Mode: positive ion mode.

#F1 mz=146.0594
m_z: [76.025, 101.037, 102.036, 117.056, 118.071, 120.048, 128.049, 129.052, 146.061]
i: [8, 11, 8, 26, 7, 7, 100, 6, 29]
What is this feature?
Best ion formula, uncertain: C9H8NO+. May be an in-source fragment. (p = 0.89). tR 145 s.
Peak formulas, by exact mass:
  117.056 C8H7N+•
  128.049 C9H6N+ (loss of H2O)
  146.061 precursor

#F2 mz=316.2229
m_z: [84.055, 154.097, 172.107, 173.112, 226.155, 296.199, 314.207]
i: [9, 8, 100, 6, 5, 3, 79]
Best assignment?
Ion C15H30N3O4+, likely [M+H]+ of C15H29N3O4; structure open. This scan alone may not settle the call. (p = 0.71). tR 181 s.
Peak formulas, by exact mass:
  84.055 C3H6N3+
  154.097 C7H12N3O+ (loss of C8H18O3)
  172.107 C7H14N3O2+ (loss of C8H16O2)

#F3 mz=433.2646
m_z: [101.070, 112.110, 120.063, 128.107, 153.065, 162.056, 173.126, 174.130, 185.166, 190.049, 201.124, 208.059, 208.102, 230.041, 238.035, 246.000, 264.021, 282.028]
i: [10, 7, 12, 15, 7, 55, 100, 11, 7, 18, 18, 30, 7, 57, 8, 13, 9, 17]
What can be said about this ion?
Low-mass fragments fit 128.107 C7H14NO+. tR 88 s.

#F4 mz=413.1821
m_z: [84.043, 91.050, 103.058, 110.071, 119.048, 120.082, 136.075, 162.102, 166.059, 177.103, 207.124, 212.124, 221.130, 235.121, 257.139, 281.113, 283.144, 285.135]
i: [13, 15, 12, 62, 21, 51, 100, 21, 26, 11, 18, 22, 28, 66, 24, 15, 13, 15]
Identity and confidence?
Low-mass fragments fit 162.102 C9H12N3+. tR 203 s.

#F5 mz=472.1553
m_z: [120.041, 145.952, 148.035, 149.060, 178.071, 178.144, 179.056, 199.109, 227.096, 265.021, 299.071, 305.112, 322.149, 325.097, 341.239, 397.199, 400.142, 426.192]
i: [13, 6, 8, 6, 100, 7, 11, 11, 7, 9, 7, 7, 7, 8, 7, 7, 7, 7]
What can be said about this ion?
Ion C20H22N7O7+, likely [M+H]+ of C20H21N7O7; structure open. This scan alone may not settle the call. (p = 0.71). tR 81 s.
Structure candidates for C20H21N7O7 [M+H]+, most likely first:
  10-Formyldihydrofolate, Nc1nc2c(c(=O)[nH]1)N=C(CN(C=O)c1ccc(C(=O)NC(CCC(=O)O)C(=O)O)cc1)CN2 (30%)
  Nc1nc2c(c(=O)[nH]1)N=C(CNc1ccc(C(=O)N(C=O)C(CCC(=O)O)C(=O)O)cc1)CN2 (3%)
  something else (67%)
Peak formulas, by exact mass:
  148.035 C3H6N3O4+
  149.060 C9H9O2+
  179.056 C7H7N4O2+
  199.109 C12H13N3+•

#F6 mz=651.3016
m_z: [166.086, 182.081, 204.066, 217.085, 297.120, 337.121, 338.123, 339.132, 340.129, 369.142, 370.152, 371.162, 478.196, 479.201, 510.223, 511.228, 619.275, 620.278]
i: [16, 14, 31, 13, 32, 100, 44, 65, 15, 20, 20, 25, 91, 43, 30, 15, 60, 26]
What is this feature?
Ion C34H43N4O9+, likely [M+H]+ of C34H42N4O9; structure open. Class: Tetrapyrroles and derivatives. (p = 0.85). tR 223 s.
Structure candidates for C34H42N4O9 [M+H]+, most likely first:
  COC(=O)C1C(=O)c2c([nH]c(CC3NC(=O)C(C)=C3CCO)c2C)C1c1[nH]c(CC2NC(=O)C(CCO)=C2C)c(C)c1CCC(=O)O (in silico) (17%)
  something else (83%)
Peak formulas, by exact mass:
  166.086 C9H12NO2+
  182.081 C9H12NO3+
  217.085 C13H13O3+
  337.121 C24H17O2+
  339.132 C19H19N2O4+
  340.129 C18H18N3O4+
  369.142 C20H21N2O5+
  370.152 C20H22N2O5+•
  371.162 C25H23O3+
  478.196 C26H28N3O6+ (loss of C8H15NO3)
  510.223 C27H32N3O7+ (loss of C7H11NO2)
  619.275 C33H39N4O8+ (loss of CH4O)

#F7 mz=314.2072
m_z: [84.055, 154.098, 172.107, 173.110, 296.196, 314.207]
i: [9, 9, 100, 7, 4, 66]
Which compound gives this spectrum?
Tentatively CC(C)=CCCC(C(=O)O)C1CN(CC(O)CCO)C(=N)N1 (C15H27N3O4, [M+H]+). (p = 0.55). tR 183 s.
Structure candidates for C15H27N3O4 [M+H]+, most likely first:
  CC(C)=CCCC(C(=O)O)C1CN(CC(O)CCO)C(=N)N1 (55%)
  something else (45%)
Peak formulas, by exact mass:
  84.055 C3H6N3+
  172.107 C7H14N3O2+ (loss of C8H14O2)
  296.196 C15H26N3O3+ (loss of H2O)
  314.207 precursor

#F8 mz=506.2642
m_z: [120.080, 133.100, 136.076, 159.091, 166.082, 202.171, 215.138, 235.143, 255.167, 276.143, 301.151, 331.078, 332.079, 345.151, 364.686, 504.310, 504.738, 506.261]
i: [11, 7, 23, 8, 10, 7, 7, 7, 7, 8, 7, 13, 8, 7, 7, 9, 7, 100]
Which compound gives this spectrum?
Low-mass fragments fit 159.091 C10H11N2+, 120.080 C8H10N+. Possible markers: 159.091 (tryptophan immonium), 120.080 (phenylalanine immonium). tR 222 s.

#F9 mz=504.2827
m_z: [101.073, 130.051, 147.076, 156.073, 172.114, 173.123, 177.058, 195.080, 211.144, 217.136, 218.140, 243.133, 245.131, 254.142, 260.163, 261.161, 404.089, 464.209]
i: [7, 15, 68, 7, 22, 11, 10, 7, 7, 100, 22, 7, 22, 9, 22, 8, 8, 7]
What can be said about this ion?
Low-mass fragments fit 147.076 C5H11N2O3+. tR 170 s.

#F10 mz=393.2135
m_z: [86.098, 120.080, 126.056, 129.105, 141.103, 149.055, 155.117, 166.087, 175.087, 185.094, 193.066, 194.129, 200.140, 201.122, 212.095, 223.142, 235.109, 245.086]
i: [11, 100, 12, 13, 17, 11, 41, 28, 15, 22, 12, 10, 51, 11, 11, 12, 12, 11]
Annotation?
Best ion formula, uncertain: C19H29N4O5+. (p = 0.67). tR 196 s.
Structure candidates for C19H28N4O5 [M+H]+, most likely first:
  Leu-Asn-Phe, CC(C)CC(N)C(=O)NC(CC(N)=O)C(=O)NC(Cc1ccccc1)C(=O)O (16%)
  Leu-Phe-Asn, CC(C)CC(N)C(=O)NC(Cc1ccccc1)C(=O)NC(CC(N)=O)C(=O)O (6%)
  Asn-Leu-Phe, CC(C)CC(NC(=O)C(N)CC(N)=O)C(=O)NC(Cc1ccccc1)C(=O)O (5%)
  Phe-Asn-Leu, CC(C)CC(NC(=O)C(CC(N)=O)NC(=O)C(N)Cc1ccccc1)C(=O)O (5%)
  something else (68%)
Peak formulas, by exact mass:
  120.080 C8H10N+
  149.055 C4H9N2O4+
  155.117 C8H15N2O+
  175.087 C10H11N2O+
  185.094 C11H11N3+•
  194.129 C10H16N3O+ (loss of C9H13NO4)
  201.122 C9H17N2O3+ (loss of C10H12N2O2)
  245.086 C8H13N4O5+ (loss of C11H16)

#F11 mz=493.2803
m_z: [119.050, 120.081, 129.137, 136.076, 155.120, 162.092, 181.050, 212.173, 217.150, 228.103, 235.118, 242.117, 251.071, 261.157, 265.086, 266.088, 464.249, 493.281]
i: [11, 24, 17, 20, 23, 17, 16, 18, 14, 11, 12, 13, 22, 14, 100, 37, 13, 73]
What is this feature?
[M+H]+ of C28H36N4O4; a weak lead is O=C1C2c3cc(ccc3OC2c2ccc(O)cc2)C2CC(O)=NCCCN1CCCCNCCCN2 or something close to it. This scan alone may not settle the call. (p = 0.51). tR 180 s.
Structure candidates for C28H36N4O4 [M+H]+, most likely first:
  O=C1C2c3cc(ccc3OC2c2ccc(O)cc2)C2CC(O)=NCCCN1CCCCNCCCN2 (31%)
  O=C1CC2NCCCNCCCCN(CCCN1)C(=O)C=Cc1ccc(O)c(c1)Oc1ccc2cc1 (11%)
  O=C1CC2NCCCNCCCCN(CCCN1)C(=O)C1c3c(cccc32)OC1c1ccc(O)cc1 (10%)
  O=C1CC2NCCCCNCCCN(CCCN1)C(=O)C1c3cc2ccc3OC1c1ccc(O)cc1 (5%)
  something else (43%)
Peak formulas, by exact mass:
  120.081 C8H10N+
  136.076 C8H10NO+
  235.118 C11H15N4O2+
  242.117 C15H16NO2+
  265.086 C17H13O3+
  493.281 precursor

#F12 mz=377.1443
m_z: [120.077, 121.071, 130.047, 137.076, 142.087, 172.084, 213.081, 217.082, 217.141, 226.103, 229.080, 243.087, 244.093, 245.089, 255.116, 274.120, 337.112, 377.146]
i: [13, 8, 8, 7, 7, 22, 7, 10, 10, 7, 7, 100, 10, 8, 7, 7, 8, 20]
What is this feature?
Tentatively Riboflavin, Cc1cc2nc3c(=O)[nH]c(=O)nc-3n(CC(O)C(O)C(O)CO)c2cc1C (C17H20N4O6, [M+H]+). Class: Pteridines and derivatives. (p = 0.58). tR 167 s.
Structure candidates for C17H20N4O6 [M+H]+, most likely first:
  Riboflavin, Cc1cc2nc3c(=O)[nH]c(=O)nc-3n(CC(O)C(O)C(O)CO)c2cc1C (58%)
  Cc1ccc2c(nc3c(=O)[nH]c(=O)nc-3n2CC(O)C(O)C(O)CO)c1C (5%)
  something else (37%)
Peak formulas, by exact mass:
  217.082 C8H13N2O5+ (loss of C9H8N2O)
  229.080 C9H13N2O5+ (loss of C8H8N2O)
  243.087 C12H11N4O2+ (loss of C5H10O4)
  337.112 C14H17N4O6+ (loss of C3H4)
  377.146 precursor

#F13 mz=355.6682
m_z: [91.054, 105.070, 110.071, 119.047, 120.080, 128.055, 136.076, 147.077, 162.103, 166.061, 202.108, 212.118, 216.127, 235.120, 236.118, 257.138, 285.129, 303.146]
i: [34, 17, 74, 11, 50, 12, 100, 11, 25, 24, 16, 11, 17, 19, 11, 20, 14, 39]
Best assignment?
Low-mass fragments fit 136.076 C8H10NO+, 120.080 C8H10N+, 110.071 C5H8N3+, 91.054 C7H7+. Possible markers: 136.076 (tyrosine immonium), 120.080 (phenylalanine immonium), 110.071 (histidine immonium). tR 210 s.

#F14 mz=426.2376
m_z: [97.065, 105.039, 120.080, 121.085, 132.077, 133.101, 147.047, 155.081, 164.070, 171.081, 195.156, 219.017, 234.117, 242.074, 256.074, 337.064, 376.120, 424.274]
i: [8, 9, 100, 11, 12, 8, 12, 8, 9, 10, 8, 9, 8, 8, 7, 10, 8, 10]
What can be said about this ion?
Best ion formula, uncertain: C24H32N3O4+. (p = 0.54). tR 227 s.
Structure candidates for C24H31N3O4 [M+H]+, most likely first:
  Phe-Leu-Phe, CC(C)CC(NC(=O)C(N)Cc1ccccc1)C(=O)NC(Cc1ccccc1)C(=O)O (21%)
  Phe-Phe-Leu, CC(C)CC(NC(=O)C(Cc1ccccc1)NC(=O)C(N)Cc1ccccc1)C(=O)O (5%)
  Phe-Ile-Phe, CCC(C)C(NC(=O)C(N)Cc1ccccc1)C(=O)NC(Cc1ccccc1)C(=O)O (4%)
  something else (70%)
Peak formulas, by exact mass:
  97.065 C6H9O+
  120.080 C8H10N+
  133.101 C10H13+
  155.081 C7H11N2O2+
  164.070 C9H10NO2+
  171.081 C12H11O+

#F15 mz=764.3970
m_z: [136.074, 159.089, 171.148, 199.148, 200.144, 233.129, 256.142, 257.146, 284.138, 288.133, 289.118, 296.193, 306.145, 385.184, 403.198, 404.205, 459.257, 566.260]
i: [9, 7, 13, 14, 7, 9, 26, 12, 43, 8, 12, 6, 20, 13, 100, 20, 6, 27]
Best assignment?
Ion C39H54N7O9+, likely [M+H]+ of C39H53N7O9; structure open. (p = 0.78). tR 217 s.
Structure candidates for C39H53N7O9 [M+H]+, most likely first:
  CC(C)C(N)C(=O)NC(C(=O)NC(Cc1ccc(O)cc1)C(=O)N1CCCC1C(=O)NC(Cc1c[nH]c2ccccc12)C(=O)NC(C(=O)O)C(C)O)C(C)C (38%)
  something else (62%)
Peak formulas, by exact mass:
  171.148 C9H19N2O+
  199.148 C15H19+
  284.138 C16H18N3O2+
  288.133 C15H18N3O3+
  385.184 C19H29O8+
  566.260 C29H36N5O7+ (loss of C10H18N2O2)

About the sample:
Source: Mus musculus
MS platform: impact
Run details: health: healthy; method: C18 RP-UHPLC, Bruker Maxis Impact, positive ESI; material: caecum tissue; extract: methanol-water (1:1)
Project: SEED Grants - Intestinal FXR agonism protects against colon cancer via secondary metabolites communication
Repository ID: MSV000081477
